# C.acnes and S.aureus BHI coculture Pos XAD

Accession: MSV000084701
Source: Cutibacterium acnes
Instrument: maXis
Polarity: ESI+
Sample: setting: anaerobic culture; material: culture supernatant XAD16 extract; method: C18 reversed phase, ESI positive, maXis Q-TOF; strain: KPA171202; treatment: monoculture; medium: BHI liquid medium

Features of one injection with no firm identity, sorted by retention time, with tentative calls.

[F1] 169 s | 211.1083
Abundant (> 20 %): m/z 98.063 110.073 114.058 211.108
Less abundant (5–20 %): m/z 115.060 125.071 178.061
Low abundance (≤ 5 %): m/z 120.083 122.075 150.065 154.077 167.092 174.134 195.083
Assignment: Ion formula probably C10H15N2O3+. A better scan would help confirm this.

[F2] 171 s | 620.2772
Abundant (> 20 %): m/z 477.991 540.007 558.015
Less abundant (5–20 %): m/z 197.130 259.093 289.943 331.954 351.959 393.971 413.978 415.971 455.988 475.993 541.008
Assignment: Ion formula C25H42N5O13+; adduct and structure open. A better scan would help confirm this. Some main peaks are unassigned, so the spectrum may be mixed.

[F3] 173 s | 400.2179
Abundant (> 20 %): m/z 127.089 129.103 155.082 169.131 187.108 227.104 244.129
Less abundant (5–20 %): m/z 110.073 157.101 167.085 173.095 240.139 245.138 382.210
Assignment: Ion C17H30N5O6+, likely [M+H]+ of C17H29N5O6; structure open. Class: Polypeptides. (p = 0.88).
Peak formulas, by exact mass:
382.210 C17H28N5O5+
227.104 C10H15N2O4+
187.108 C8H15N2O3+
173.095 C10H11N3+•
167.085 C13H11+
155.082 C7H11N2O2+
129.103 C6H13N2O+
110.073 C5H8N3+

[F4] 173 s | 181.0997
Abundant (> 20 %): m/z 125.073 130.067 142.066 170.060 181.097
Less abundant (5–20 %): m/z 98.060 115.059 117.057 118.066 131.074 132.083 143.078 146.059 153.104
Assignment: Small ions: 118.066 C8H8N+.

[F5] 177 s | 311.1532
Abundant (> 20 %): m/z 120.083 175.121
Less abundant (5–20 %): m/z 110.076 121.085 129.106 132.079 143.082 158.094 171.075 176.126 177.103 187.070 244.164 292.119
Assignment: Small ions: 143.082 C6H11N2O2+.

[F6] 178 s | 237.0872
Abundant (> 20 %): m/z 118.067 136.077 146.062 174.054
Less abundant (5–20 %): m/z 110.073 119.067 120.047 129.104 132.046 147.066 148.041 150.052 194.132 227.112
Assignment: Ion formula C11H13N2O4+; adduct and structure open. A better scan would help confirm this. Some main peaks are unassigned, so the spectrum may be mixed.

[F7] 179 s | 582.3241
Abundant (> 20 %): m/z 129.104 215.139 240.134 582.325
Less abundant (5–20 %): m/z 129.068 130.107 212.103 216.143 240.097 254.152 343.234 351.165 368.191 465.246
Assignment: Ion C26H44N7O8+, likely [M+H]+ of C26H43N7O8; structure open. Class: Polypeptides. (p = 0.96).
Peak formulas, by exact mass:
582.325 precursor
465.246 C21H33N6O6+
368.191 C11H26N7O7+

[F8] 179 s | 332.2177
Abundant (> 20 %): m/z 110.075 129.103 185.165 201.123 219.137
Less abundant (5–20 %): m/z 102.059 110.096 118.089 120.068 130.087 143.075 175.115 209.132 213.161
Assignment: Ion formula probably C15H30N3O5+. (p = 0.87).
Peak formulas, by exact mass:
219.137 C12H17N3O+•
213.161 C11H21N2O2+
185.165 C10H21N2O+
143.075 C10H9N+•
130.087 C6H12NO2+
129.103 C6H13N2O+
120.068 C7H8N2+•
